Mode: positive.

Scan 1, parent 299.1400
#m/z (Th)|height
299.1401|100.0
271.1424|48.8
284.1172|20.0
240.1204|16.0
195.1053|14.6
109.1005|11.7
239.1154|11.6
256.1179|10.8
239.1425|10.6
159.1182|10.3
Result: No annotation.

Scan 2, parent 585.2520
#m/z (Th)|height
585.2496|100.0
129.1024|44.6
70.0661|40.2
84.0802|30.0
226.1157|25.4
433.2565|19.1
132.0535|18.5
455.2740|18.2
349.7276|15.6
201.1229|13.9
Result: Fragments with one fitting formula: 129.1024 C6H13N2O+, 84.0802 C5H10N+.

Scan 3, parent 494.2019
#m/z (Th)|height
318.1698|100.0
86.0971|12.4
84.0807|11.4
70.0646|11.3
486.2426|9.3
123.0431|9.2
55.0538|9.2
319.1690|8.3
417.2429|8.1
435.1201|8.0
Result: Likely formula C24H31NO10 ([M+H]+, ion C24H32NO10+).
Assigned peaks: 55.0538: C4H7+ | 70.0646: C4H8N+ | 84.0807: C5H10N+ | 86.0971: C5H12N+ | 123.0431: C7H7O2+ | 318.1698: C18H24NO4+ | 319.1690: C22H23O2+

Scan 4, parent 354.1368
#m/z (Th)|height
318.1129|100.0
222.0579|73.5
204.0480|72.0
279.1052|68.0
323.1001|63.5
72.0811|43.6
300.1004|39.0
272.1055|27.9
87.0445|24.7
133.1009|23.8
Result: Precursor loses C2H5NO2 to 279.1052. Fragments with one fitting formula: 133.1009 C10H13+, 72.0811 C4H10N+.

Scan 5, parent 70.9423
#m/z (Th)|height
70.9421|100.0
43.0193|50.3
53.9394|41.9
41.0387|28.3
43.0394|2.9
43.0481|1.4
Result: Reads as inorganic or metal-containing ion.

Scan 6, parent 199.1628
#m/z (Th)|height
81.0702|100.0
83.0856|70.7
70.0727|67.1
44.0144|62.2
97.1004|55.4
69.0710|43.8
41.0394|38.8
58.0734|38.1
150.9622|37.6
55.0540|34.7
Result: No confident match or formula.

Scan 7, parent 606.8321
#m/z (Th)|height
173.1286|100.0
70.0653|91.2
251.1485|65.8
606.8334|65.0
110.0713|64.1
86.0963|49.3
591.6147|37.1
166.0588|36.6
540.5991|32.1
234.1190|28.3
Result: Fragments with one fitting formula: 173.1286 C8H17N2O2+, 110.0713 C5H8N3+, 86.0963 C5H12N+, 70.0653 C4H8N+.

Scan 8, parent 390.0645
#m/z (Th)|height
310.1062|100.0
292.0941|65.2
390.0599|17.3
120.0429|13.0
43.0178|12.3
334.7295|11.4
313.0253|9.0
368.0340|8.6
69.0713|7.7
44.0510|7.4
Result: Ranked ion formulas (unconfirmed): C18H16NO7S+ 0.44. Precursor loses SO3 to 310.1062. Fragments with one fitting formula: 43.0178 C2H3O+.

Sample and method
Sample origin: Homo sapiens
Acquired on: 6545 Q-TOF LC/MS
Study: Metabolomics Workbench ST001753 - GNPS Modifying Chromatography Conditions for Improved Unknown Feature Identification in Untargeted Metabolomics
